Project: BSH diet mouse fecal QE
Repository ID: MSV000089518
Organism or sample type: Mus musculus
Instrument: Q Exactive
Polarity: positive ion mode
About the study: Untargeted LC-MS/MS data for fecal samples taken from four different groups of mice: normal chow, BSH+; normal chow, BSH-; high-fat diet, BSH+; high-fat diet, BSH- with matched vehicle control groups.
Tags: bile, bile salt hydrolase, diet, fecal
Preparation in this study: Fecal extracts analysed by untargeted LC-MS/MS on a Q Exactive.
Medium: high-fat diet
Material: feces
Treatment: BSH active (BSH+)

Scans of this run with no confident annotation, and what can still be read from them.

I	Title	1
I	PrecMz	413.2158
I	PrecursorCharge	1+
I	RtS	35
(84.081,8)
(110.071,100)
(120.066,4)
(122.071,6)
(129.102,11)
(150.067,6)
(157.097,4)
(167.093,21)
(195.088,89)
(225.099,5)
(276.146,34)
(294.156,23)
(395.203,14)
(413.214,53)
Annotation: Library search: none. Candidate ion formulas, none certain: C17H29N6O6+ (89% of fragment height). Fragments with one fitting formula: 167.093 C7H11N4O+, 129.102 C6H13N2O+, 110.071 C5H8N3+, 84.081 C5H10N+. Possible markers: 110.071 (histidine immonium).

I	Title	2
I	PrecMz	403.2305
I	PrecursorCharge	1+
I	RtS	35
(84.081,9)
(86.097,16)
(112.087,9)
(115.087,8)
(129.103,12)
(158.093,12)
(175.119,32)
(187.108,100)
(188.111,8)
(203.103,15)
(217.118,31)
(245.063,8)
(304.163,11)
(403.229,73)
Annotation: Ion formula probably C16H31N6O6+. Confidence 0.56.
Peak formulas, by exact mass: 84.081 C5H10N+; 86.097 C5H12N+; 112.087 C5H10N3+; 115.087 C5H11N2O+; 129.103 C6H13N2O+; 158.093 C6H12N3O2+; 175.119 C6H15N4O2+; 187.108 C8H15N2O3+; 203.103 C8H15N2O4+; 217.118 C9H17N2O4+; 245.063 C6H9N6O5+; 304.163 C11H22N5O5+; 403.229 C16H31N6O6+ precursor
Ranked candidates for C16H30N6O6 [M+H]+: isoleucylaspartylarginine, CCC(C)C(N)C(=O)NC(CC(=O)O)C(=O)NC(CCCN=C(N)N)C(=O)O, p=0.10; Asp-Ile-Arg, CCC(C)C(NC(=O)C(N)CC(=O)O)C(=O)NC(CCCN=C(N)N)C(=O)O, p=0.05; aspartylleucylarginine, CC(C)CC(NC(=O)C(N)CC(=O)O)C(=O)NC(CCCN=C(N)N)C(=O)O, p=0.05; none of these, p=0.80

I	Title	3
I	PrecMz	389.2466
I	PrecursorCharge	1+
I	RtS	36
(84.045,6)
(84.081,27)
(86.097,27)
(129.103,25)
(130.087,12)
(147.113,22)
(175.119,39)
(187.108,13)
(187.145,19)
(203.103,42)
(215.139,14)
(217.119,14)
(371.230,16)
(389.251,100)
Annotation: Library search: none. No confident formula. Fragments with one fitting formula: 147.113 C6H15N2O2+, 130.087 C6H12NO2+, 129.103 C6H13N2O+, 86.097 C5H12N+, 84.081 C5H10N+, 84.045 C4H6NO+. Possible markers: 86.097 (leucine or isoleucine immonium), 84.081 (lysine or pipecolate immonium), 84.045 (glutamate or glutamine fragment).

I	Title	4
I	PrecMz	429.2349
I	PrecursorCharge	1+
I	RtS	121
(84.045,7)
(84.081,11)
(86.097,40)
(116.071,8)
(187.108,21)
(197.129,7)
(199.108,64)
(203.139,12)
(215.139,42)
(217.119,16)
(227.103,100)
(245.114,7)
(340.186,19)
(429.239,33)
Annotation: Ion formula probably C19H33N4O7+. This spectrum alone may not be enough to confirm it. Confidence 0.77.
Peak formulas, by exact mass: 84.045 C4H6NO+; 84.081 C5H10N+; 86.097 C5H12N+; 116.071 C5H10NO2+; 187.108 C8H15N2O3+; 197.129 C10H17N2O2+; 199.108 C9H15N2O3+; 203.139 C9H19N2O3+; 215.139 C10H19N2O3+; 217.119 C9H17N2O4+; 227.103 C10H15N2O4+; 245.114 C10H17N2O5+; 429.239 C19H33N4O7+ precursor

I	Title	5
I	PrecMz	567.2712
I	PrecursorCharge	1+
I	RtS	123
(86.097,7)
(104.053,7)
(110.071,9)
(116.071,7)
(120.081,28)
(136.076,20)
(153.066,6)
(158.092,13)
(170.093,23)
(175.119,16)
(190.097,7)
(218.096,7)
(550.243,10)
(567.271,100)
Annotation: Ion formula probably C24H39N8O6S+. Likely class: Polypeptides. Confidence 0.68.
Peak formulas, by exact mass: 86.097 C5H12N+; 104.053 C4H10NS+; 110.071 C5H8N3+; 116.071 C5H10NO2+; 120.081 C8H10N+; 136.076 C8H10NO+; 153.066 C7H9N2O2+; 158.092 C6H12N3O2+; 170.093 C7H12N3O2+; 175.119 C6H15N4O2+; 190.097 C10H12N3O+; 218.096 C8H16N3O2S+; 567.271 C24H39N8O6S+ precursor
Ranked candidates for C24H38N8O6S [M+H]+: CSCCC(NC(=O)C(N)CC(N)=O)C(=O)NC(Cc1ccccc1)C(=O)NC(CCCNC(=N)N)C(=O)O (in silico), p=0.06; CSCCC(NC(=O)C(CC(N)=O)NC(=O)C(N)Cc1ccccc1)C(=O)NC(CCCNC(=N)N)C(=O)O (in silico), p=0.05; CSCCC(N)C(=O)NC(CC(N)=O)C(=O)NC(Cc1ccccc1)C(=O)NC(CCCNC(=N)N)C(=O)O (in silico), p=0.03; none of these, p=0.86

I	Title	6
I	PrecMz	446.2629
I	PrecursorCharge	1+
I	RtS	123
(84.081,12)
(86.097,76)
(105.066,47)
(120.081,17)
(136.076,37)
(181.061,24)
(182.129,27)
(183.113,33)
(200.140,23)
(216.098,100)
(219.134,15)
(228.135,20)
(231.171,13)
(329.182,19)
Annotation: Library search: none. Candidate ion formulas, none certain: C22H37N3NaO5+ (92% of fragment height). Fragments with one fitting formula: 136.076 C8H10NO+, 120.081 C8H10N+, 105.066 C3H9N2O2+, 86.097 C5H12N+, 84.081 C5H10N+. Possible markers: 136.076 (tyrosine immonium), 120.081 (phenylalanine immonium), 86.097 (leucine or isoleucine immonium).

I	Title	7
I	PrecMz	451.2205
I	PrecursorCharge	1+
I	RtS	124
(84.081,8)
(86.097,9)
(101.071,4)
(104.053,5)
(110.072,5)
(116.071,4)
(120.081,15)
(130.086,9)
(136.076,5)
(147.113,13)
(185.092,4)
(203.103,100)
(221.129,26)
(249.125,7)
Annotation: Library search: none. No confident formula. Fragments with one fitting formula: 147.113 C6H15N2O2+, 130.086 C6H12NO2+, 120.081 C8H10N+, 110.072 C5H8N3+, 86.097 C5H12N+, 84.081 C5H10N+. Possible markers: 120.081 (phenylalanine immonium).

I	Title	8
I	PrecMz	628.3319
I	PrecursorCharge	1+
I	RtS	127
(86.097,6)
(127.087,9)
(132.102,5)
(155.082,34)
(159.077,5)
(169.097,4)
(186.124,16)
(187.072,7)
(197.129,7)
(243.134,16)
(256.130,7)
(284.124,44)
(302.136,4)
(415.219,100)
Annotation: Likely formula C27H45N7O10 ([M+H]+, ion C27H46N7O10+). Confidence 0.89.
Peak formulas, by exact mass: 86.097 C5H12N+; 127.087 C6H11N2O+; 132.102 C6H14NO2+; 155.082 C7H11N2O2+; 159.077 C6H11N2O3+; 169.097 C8H13N2O2+; 186.124 C8H16N3O2+; 187.072 C7H11N2O4+; 197.129 C10H17N2O2+; 243.134 C11H19N2O4+; 256.130 C11H18N3O4+; 284.124 C12H18N3O5+; 302.136 C13H16N7O2+; 415.219 C18H31N4O7+

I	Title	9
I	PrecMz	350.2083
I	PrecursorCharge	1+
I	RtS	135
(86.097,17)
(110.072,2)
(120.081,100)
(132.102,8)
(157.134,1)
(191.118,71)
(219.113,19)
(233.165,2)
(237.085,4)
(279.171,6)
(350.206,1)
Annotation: Tentatively Ala-Phe-Ile, CCC(C)C(NC(=O)C(Cc1ccccc1)NC(=O)C(C)N)C(=O)O or a related isomer (C18H27N3O4, [M+H]+). Confidence 0.52.
Peak formulas, by exact mass: 86.097 C5H12N+; 120.081 C8H10N+; 132.102 C6H14NO2+; 191.118 C11H15N2O+; 219.113 C12H15N2O2+; 279.171 C15H23N2O3+; 350.206 C18H28N3O4+ precursor
Ranked candidates for C18H27N3O4 [M+H]+: Ala-Phe-Leu, CC(C)CC(NC(=O)C(Cc1ccccc1)NC(=O)C(C)N)C(=O)O, p=0.16; Ala-Phe-Ile, CCC(C)C(NC(=O)C(Cc1ccccc1)NC(=O)C(C)N)C(=O)O, p=0.12; none of these, p=0.72

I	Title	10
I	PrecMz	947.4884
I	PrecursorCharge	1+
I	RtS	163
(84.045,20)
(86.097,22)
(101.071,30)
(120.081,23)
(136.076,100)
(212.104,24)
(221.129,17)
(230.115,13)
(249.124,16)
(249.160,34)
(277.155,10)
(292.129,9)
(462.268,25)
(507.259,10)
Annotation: Likely formula C48H66N8O12 ([M+H]+, ion C48H67N8O12+). Confidence 0.84.
Peak formulas, by exact mass: 84.045 C4H6NO+; 86.097 C5H12N+; 101.071 C4H9N2O+; 120.081 C8H10N+; 136.076 C8H10NO+; 212.104 C9H14N3O3+; 221.129 C12H17N2O2+; 249.124 C13H17N2O3+; 249.160 C14H21N2O2+; 277.155 C15H21N2O3+; 292.129 C14H18N3O4+; 462.268 C18H36N7O7+; 507.259 C27H39O9+

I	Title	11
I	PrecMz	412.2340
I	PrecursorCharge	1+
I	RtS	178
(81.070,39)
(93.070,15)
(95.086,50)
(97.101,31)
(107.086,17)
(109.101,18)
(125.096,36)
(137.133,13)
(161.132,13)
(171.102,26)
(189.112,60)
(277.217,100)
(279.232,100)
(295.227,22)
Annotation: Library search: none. Candidate ion formulas, none certain: C21H34NO7+ (93% of fragment height). Under C21H34NO7+: fragment formulas: 295.227 C18H31O3+, 279.232 C18H31O2+, 277.217 C18H29O2+, 189.112 C9H17O4+, 171.102 C9H15O3+, 161.132 C12H17+, 137.133 C10H17+, 125.096 C8H13O+, 109.101 C8H13+, 107.086 C8H11+, 97.101 C7H13+, 95.086 C7H11+, 93.070 C7H9+, 81.070 C6H9+.

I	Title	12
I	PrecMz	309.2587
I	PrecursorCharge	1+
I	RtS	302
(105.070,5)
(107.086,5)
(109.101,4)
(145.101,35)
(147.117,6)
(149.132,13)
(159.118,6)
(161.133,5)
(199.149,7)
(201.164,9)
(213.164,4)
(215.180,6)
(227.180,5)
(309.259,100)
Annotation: Ion formula probably C23H33+. May be an in-source fragment. Confidence 0.58.
Peak formulas, by exact mass: 105.070 C8H9+; 107.086 C8H11+; 109.101 C8H13+; 145.101 C11H13+; 147.117 C11H15+; 149.132 C11H17+; 159.118 C12H15+; 161.133 C12H17+; 199.149 C15H19+; 201.164 C15H21+; 213.164 C16H21+; 215.180 C16H23+; 227.180 C17H23+; 309.259 C23H33+ precursor

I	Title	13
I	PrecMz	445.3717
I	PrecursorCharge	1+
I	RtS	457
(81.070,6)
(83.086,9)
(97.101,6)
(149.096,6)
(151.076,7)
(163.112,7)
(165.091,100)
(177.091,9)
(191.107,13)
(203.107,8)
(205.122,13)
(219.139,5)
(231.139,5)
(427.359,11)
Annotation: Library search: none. Candidate ion formulas, none certain: C26H53O3S+ (94% of fragment height). If right, neutral C26H52O3S, [M+H]+. Under C26H53O3S+: main product ions: 163.112 C11H15O+, 149.096 C10H13O+, 97.101 C7H13+, 83.086 C6H11+, 81.070 C6H9+.
